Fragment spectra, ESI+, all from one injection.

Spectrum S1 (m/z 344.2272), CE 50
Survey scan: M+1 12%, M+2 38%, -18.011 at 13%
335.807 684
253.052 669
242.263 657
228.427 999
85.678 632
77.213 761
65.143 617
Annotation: Ion formula probably C14H34NO8+. A better scan would help confirm this. Much of the strong signal is not assigned to this ion. RT = 18.5 min

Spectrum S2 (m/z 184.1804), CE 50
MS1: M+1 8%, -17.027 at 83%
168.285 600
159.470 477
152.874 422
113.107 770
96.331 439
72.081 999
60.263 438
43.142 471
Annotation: Likely formula C10H21N3 ([M+H]+, ion C10H22N3+). Much of the strong signal is not assigned to this ion. RT = 18.5 min

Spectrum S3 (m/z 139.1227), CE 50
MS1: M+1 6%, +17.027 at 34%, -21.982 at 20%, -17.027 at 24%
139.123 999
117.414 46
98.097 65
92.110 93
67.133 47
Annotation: Ion formula probably C8H15N2+. RT = 18.5 min

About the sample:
Instrument: Thermo Orbitrap Exploris 240
Run type: pooled QC
Run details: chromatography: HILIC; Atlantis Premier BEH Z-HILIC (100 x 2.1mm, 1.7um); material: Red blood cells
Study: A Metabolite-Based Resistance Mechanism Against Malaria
